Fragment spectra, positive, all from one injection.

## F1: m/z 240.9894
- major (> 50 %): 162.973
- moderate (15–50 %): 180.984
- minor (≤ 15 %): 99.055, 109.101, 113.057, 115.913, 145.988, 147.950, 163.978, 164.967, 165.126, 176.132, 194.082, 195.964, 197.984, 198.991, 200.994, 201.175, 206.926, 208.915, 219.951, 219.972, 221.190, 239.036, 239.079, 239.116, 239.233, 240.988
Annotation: Likely inorganic or metal-containing ion. This scan alone may not settle the call. RT 93 s.

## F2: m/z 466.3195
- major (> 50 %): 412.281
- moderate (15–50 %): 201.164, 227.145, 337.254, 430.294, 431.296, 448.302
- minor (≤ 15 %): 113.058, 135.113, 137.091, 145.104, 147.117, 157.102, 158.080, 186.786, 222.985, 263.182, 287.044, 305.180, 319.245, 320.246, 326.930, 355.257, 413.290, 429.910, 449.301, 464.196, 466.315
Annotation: Tentatively glycocholic acid, CC(CCC(=O)NCC(=O)O)C1CCC2C3C(O)CC4CC(O)CCC4(C)C3CC(O)C12C or a related isomer (C26H43NO6, [M+H]+). Class: Steroids and steroid derivatives. RT 190 s.
Assigned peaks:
m/z 466.315 precursor
m/z 448.302 C26H42NO5+ (loss of H2O)
m/z 430.294 C26H40NO4+ (loss of 2 H2O)
m/z 413.290 C23H41O6+ (loss of C3H3N)
m/z 337.254 C24H33O+
m/z 320.246 C16H34NO5+
m/z 227.145 C16H19O+
m/z 201.164 C15H21+
m/z 158.080 C7H12NO3+
m/z 157.102 C12H13+
m/z 147.117 C11H15+

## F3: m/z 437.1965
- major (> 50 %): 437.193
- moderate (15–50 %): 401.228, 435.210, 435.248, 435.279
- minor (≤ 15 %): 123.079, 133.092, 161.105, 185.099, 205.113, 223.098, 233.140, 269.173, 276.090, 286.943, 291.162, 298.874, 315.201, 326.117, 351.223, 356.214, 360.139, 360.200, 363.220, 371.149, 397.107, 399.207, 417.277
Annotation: Best ion formula, uncertain: C24H30NaO6+. Another ion of the same compound would help confirm this. RT 259 s.

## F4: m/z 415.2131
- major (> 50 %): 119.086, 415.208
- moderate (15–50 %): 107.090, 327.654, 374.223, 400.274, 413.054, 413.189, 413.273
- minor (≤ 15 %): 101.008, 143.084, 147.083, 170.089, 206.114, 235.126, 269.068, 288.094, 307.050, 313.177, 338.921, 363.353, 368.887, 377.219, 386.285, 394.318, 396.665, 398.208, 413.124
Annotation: Best ion formula, uncertain: C24H31O6+. This scan alone may not settle the call. Much of the strong signal is not assigned to this ion. RT 261 s.

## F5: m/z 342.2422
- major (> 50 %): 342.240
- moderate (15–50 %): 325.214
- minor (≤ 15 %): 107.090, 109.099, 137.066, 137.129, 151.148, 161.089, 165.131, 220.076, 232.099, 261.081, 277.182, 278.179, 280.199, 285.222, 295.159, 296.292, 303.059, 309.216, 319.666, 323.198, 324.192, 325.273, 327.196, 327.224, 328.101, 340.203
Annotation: Best ion formula, uncertain: C22H32NO2+. This scan alone may not settle the call. RT 354 s.

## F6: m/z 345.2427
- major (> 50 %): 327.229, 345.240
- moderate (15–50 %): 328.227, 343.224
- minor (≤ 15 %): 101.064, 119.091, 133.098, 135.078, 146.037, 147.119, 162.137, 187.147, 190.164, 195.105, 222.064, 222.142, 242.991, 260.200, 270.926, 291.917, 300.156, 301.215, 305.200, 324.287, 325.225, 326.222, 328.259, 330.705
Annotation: Best ion formula, uncertain: C22H33O3+. RT 374 s.

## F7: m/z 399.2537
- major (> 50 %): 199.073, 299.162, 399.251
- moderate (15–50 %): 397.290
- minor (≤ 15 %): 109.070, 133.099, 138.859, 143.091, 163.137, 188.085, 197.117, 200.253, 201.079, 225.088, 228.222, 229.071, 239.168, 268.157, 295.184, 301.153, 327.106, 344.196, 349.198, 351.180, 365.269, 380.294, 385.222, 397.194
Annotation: Likely formula C18H39O7P ([M+H]+, ion C18H40O7P+). RT 380 s.
Possible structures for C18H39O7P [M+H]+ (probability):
Tri(butoxyethyl)phosphate, CCCCOC(C)OP(=O)(OC(C)OCCCC)OC(C)OCCCC 55%
tris[1-(2-methylpropoxy)ethyl] phosphate, CC(C)COC(C)OP(=O)(OC(C)OCC(C)C)OC(C)OCC(C)C 6%
not listed 39%
Assigned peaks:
m/z 399.251 precursor
m/z 301.153 C15H26O4P+ (loss of C3H14O3)
m/z 299.162 C12H28O6P+
m/z 225.088 C8H18O5P+
m/z 197.117 C11H17O3+

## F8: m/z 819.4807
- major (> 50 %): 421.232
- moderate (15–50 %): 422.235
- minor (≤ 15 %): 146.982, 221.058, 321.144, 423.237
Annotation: Best ion formula, uncertain: C36H78NaO14P2+. This scan alone may not settle the call. RT 381 s.

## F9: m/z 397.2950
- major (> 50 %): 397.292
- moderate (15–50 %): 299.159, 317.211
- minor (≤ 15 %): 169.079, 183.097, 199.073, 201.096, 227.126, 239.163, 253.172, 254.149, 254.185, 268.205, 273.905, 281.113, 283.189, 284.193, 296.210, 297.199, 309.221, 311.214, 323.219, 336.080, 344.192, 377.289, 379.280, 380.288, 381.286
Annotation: Likely formula C23H40O5 ([M+H]+, ion C23H41O5+). This scan alone may not settle the call. RT 382 s.
Possible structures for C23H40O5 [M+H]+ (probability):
CCCCCCC(C)(C)c1ccc(OCCOCCOCCOCCO)cc1 31%
CCCC(C)(CC(C)C)c1ccc(OCCOCCOCCOCCO)cc1 4%
CCC(C)CCC(CC)c1ccc(OCCOCCOCCOCCO)cc1 3%
not listed 62%
Assigned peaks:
m/z 397.292 precursor
m/z 379.280 C23H39O4+ (loss of H2O)
m/z 323.219 C19H31O4+ (loss of C4H10O)
m/z 317.211 C20H29O3+ (loss of C3H12O2)
m/z 309.221 C22H29O+ (loss of CH12O4)
m/z 283.189 C16H27O4+
m/z 239.163 C14H23O3+
m/z 227.126 C12H19O4+

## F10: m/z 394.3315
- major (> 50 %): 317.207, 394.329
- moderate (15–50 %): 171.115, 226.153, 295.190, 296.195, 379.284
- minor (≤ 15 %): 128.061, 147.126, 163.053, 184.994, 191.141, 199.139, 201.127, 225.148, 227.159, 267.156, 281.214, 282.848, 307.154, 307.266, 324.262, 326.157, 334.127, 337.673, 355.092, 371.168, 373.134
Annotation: Best ion formula, uncertain: C22H45NNaO3+. Another ion of the same compound would help confirm this. Much of the strong signal is not assigned to this ion. RT 390 s.

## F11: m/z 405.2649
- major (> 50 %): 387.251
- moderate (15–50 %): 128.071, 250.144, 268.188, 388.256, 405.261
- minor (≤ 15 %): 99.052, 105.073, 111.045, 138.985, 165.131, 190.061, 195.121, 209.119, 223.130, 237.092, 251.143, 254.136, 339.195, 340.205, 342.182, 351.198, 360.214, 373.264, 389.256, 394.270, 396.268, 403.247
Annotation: Best ion formula, uncertain: C24H37O5+. RT 391 s.
Assigned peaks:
m/z 405.261 precursor
m/z 387.251 C24H35O4+ (loss of H2O)
m/z 339.195 C22H27O3+ (loss of C2H10O2)
m/z 209.119 C12H17O3+
m/z 195.121 C8H19O5+
m/z 111.045 C6H7O2+

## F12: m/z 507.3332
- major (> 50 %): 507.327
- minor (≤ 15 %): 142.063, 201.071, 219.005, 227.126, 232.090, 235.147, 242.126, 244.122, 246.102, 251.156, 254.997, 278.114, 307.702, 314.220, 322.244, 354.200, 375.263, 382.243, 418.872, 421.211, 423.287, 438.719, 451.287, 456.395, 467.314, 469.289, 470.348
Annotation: Best ion formula, uncertain: C27H48NaO7+. Another ion of the same compound would help confirm this. RT 415 s.

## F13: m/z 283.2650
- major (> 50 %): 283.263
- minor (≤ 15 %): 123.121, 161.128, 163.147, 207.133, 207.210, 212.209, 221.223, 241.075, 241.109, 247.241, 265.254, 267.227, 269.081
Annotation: Best ion formula, uncertain: C18H35O2+. RT 424 s.

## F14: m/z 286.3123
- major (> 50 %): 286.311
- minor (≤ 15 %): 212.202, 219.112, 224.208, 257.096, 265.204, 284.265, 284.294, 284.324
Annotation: Ion formula C18H40NO+; adduct and structure open. This scan alone may not settle the call. RT 426 s.

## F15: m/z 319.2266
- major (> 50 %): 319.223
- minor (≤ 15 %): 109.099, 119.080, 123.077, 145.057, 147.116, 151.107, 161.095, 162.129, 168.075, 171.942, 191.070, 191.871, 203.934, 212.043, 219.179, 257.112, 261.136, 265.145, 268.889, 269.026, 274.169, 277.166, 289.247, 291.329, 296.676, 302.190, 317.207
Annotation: Best ion formula, uncertain: C20H31O3+. This scan alone may not settle the call. RT 429 s.

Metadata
Organism or sample type: Cyanobacteria
Instrument: maXis
Preparation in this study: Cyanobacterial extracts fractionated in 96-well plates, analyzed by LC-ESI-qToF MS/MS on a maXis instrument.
This injection: method: LC-ESI-qToF MS/MS, maXis
Data set: Cyanobacteria
